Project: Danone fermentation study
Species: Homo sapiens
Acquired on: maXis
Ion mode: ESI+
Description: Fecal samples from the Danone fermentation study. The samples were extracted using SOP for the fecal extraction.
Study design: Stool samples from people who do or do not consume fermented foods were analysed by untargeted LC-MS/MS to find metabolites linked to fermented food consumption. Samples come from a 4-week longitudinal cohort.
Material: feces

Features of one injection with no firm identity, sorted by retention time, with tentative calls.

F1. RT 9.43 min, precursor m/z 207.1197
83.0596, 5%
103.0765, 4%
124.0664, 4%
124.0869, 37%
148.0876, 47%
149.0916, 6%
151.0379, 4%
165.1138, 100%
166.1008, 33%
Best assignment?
Low-mass fragments fit 124.0869 C6H10N3+.

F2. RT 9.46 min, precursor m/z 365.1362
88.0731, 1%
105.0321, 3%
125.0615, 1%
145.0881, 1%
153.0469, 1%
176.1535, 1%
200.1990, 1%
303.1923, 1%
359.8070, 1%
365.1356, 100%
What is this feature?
Ion formula probably C20H22NaO5+. This scan alone may not settle the call.

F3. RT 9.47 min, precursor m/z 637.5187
215.1794, 5% "C16H23+"
229.1939, 5%
261.1849, 12% "C17H25O2+"
263.2348, 6%
281.2484, 5% "C18H33O2+"
283.2666, 6%
357.2794, 100% "C24H37O2+"
358.2812, 19%
635.5234, 40%
637.5181, 13% "precursor"
What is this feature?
Ion formula probably C42H69O4+. This scan alone may not settle the call. Estimated probability 0.81.

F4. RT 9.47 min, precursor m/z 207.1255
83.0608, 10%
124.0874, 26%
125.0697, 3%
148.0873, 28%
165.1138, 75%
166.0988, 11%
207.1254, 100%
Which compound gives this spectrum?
Low-mass fragments fit 165.1138 C8H13N4+, 148.0873 C8H10N3+, 83.0608 C4H7N2+.

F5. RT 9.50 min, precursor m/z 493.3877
121.1032, 3%
126.0913, 3%
227.1506, 5%
232.8727, 3%
269.1365, 8% "C12H22NaO5+"
338.2164, 3%
372.2722, 3%
381.2610, 39% "C20H38NaO5+"
382.2595, 3%
493.3861, 100% "precursor"
Identity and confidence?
Likely formula C28H54O5 ([M+Na]+, ion C28H54NaO5+). This scan alone may not settle the call. Estimated probability 0.74.
Candidates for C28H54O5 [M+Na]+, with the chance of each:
- 2-ethylhexyl 6-[6-(2-ethylhexoxy)-6-oxohexoxy]hexanoate, CCCCC(CC)COC(=O)CCCCCOCCCCCC(=O)OCC(CC)CCCC (0.15)
- none of these (0.85)

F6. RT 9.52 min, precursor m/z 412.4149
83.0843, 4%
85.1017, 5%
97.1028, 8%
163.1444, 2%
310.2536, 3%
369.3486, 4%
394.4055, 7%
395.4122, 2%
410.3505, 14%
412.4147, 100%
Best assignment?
Ion formula probably C26H54NO2+.

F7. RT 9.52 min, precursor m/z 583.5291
135.1162, 8% "C10H15+"
247.2417, 23% "C18H31+"
263.2396, 8%
265.2534, 43% "C18H33O+"
266.2591, 8%
281.2457, 8%
283.2635, 100% "C18H35O2+"
284.2621, 17%
299.2596, 24% "C18H35O3+"
300.2582, 7%
What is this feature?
Likely formula C36H70O5 ([M+H]+, ion C36H71O5+). Class: Fatty Acyls. This scan alone may not settle the call. Estimated probability 0.78.
Candidates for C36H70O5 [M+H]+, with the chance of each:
- 12-(12-hydroxyoctadecanoyloxy)octadecanoic acid, CCCCCCC(O)CCCCCCCCCCC(=O)OC(CCCCCC)CCCCCCCCCCC(=O)O (0.12)
- 12-(7-hydroxyoctadecanoyloxy)octadecanoic acid, CCCCCCCCCCCC(O)CCCCCC(=O)OC(CCCCCC)CCCCCCCCCCC(=O)O (0.07)
- none of these (0.81)

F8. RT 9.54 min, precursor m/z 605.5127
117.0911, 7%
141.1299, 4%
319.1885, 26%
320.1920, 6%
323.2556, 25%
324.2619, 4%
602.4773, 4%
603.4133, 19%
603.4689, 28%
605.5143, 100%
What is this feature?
Ion formula C36H70NaO5+; adduct and structure open. This ion alone may not settle the call.

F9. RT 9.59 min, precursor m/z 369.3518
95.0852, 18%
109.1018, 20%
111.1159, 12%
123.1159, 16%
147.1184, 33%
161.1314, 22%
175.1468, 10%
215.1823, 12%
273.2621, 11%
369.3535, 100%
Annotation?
Ion formula C27H45+; adduct and structure open.

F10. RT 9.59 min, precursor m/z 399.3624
83.0479, 2%
97.0647, 14% "C6H9O+"
109.0641, 6% "C7H9O+"
135.1150, 3%
137.1327, 2% "C10H17+"
161.1339, 2%
177.1668, 2%
273.2258, 2%
381.3522, 3% "C28H45+ (H2O lost)"
399.3627, 100% "precursor"
Best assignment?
Likely formula C28H46O ([M+H]+, ion C28H47O+). Class: Steroids and steroid derivatives. Estimated probability 0.81.
Candidates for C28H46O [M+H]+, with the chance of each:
- CCC(C)CCCC(C)C1CCC2C3CCC4=CC(=O)CCC4(C)C3CCC12C (0.21)
- CC(C)CCCC(C)C1CCC2C3C(C)CC4=CC(=O)CCC4(C)C3CCC12C (0.07)
- campest-4-en-3-one, CC(C)C(C)CCC(C)C1CCC2C3CCC4=CC(=O)CCC4(C)C3CCC12C (0.07)
- CCC(CCCC(C)C)C1CCC2C3CCC4=CC(=O)CCC4(C)C3CCC12C (0.05)
- 24-Methylenecholesterol, C=C(CCC(C)C1CCC2C3CC=C4CC(O)CCC4(C)C3CCC12C)C(C)C (0.04)
- none of these (0.56)

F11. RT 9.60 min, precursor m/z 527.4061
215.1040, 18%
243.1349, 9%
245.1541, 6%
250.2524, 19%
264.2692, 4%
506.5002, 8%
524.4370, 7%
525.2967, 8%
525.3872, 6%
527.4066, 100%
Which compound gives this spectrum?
No confident match or formula.

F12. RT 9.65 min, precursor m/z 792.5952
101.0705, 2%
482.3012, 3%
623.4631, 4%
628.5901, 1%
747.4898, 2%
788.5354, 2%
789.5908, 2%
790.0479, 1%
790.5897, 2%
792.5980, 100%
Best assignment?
Ion formula C44H83NNaO9+; adduct and structure open. This ion alone may not settle the call.

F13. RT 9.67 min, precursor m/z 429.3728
163.1127, 6% "C11H15O+"
164.0828, 9% "C10H12O2+•"
165.0912, 53% "C10H13O2+"
166.0947, 6%
177.0903, 4% "C11H13O2+"
191.1057, 4%
205.1208, 7%
219.1381, 4% "C14H19O2+"
427.2986, 4%
429.3723, 100% "precursor"
Identity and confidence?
Ion formula C29H49O2+; adduct and structure open. This scan alone may not settle the call. Estimated probability 0.97.

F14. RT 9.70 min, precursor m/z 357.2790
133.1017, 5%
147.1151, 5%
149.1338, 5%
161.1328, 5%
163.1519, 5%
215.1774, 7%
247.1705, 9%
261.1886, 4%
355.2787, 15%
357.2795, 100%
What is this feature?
Ion formula C24H37O2+; adduct and structure open.

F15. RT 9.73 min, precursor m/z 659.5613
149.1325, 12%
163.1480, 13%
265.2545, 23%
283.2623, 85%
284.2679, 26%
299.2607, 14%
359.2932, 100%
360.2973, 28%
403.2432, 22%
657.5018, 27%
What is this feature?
Ion formula probably C42H75O5+. This scan alone may not settle the call.

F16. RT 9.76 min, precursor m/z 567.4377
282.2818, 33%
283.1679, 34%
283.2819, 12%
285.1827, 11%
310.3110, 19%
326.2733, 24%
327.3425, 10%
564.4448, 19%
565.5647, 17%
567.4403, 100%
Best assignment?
No confident match or formula.

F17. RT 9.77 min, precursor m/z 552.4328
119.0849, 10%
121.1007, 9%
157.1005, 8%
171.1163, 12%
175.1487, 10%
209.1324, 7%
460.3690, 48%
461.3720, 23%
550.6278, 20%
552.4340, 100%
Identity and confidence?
Low-mass fragments fit 171.1163 C13H15+, 121.1007 C9H13+.

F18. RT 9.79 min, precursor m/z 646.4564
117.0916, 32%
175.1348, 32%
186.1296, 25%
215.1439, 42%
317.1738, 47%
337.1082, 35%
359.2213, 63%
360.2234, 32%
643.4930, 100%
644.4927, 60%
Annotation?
Low-mass fragments fit 117.0916 C6H13O2+.

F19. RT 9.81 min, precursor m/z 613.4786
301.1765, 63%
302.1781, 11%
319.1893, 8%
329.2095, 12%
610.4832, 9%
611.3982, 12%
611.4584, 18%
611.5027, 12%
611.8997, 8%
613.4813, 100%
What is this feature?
Unassigned.

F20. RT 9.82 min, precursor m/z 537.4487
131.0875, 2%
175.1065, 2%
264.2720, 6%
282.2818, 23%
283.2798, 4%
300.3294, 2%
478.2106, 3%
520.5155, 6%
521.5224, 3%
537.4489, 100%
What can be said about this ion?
Unassigned.

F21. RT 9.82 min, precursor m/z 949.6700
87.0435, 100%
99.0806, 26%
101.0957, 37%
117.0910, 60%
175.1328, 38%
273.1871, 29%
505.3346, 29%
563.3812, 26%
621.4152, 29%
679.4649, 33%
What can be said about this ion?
Low-mass fragments fit 117.0910 C6H13O2+, 99.0806 C6H11O+, 87.0435 C4H7O2+.

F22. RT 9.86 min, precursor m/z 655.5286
145.1026, 11%
245.1514, 7%
309.2598, 35%
337.2556, 16%
355.2650, 100% "C24H35O2+"
356.2713, 31% "C24H36O2+•"
357.2672, 11%
373.2709, 13%
637.5168, 10%
653.5114, 9%
Identity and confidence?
Ion formula C42H71O5+; adduct and structure open. This scan alone may not settle the call. Estimated probability 0.95.

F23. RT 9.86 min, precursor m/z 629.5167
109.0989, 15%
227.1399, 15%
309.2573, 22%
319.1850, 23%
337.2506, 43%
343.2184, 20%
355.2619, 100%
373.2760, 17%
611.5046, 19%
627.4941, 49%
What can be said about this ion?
Ion formula probably C40H69O5+.

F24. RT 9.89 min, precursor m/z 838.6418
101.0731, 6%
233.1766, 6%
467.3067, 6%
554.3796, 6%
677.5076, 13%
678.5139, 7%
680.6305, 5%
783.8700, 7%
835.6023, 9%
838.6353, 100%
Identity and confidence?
Ion formula C46H89NNaO10+; adduct and structure open. This ion alone may not settle the call.

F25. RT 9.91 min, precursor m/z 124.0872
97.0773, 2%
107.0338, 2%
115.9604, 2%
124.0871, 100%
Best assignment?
Ion formula C6H10N3+; adduct and structure open. This scan alone may not settle the call.

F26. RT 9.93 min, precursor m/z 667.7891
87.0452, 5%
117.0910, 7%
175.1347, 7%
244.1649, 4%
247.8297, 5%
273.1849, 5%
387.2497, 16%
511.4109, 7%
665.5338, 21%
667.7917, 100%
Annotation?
Reads as inorganic or metal-containing ion. This scan alone may not settle the call. Estimated probability 0.78.

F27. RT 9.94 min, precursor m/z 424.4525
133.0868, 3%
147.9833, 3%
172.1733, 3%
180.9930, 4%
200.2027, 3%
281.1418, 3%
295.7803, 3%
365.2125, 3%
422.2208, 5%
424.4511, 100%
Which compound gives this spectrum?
Ion formula probably C28H58NO+. This scan alone may not settle the call.

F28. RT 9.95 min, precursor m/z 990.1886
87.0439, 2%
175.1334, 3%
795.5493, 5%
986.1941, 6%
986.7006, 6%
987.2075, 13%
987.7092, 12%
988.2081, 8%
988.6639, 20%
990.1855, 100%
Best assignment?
Low-mass fragments fit 87.0439 C4H7O2+.

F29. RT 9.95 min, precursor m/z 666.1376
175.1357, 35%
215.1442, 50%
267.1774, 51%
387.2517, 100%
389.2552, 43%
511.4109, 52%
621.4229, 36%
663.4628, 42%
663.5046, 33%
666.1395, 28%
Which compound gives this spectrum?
Reads as inorganic or metal-containing ion. This scan alone may not settle the call. Estimated probability 0.78.

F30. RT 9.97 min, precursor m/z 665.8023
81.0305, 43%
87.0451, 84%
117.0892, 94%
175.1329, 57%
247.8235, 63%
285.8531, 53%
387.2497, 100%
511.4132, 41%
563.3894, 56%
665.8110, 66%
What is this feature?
Reads as inorganic or metal-containing ion. This scan alone may not settle the call. Estimated probability 0.78.

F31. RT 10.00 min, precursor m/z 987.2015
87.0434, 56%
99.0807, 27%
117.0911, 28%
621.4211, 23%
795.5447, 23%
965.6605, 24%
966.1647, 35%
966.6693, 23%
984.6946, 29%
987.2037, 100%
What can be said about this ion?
Low-mass fragments fit 117.0911 C6H13O2+, 99.0807 C6H11O+.

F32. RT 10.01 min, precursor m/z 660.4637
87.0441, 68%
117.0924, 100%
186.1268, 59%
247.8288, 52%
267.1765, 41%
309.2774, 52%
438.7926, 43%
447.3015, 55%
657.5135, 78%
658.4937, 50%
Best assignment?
Low-mass fragments fit 87.0441 C4H7O2+.

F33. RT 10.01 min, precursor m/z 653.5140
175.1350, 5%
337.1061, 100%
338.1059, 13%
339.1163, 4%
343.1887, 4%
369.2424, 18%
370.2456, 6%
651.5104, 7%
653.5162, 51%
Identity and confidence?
Candidate ion formulas, none certain: C34H73N2O7S+ 0.09.

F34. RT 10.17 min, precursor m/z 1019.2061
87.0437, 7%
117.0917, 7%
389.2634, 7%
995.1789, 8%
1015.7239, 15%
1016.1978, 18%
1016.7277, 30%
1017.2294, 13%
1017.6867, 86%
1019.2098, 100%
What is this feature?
Low-mass fragments fit 117.0917 C6H13O2+, 87.0437 C4H7O2+.
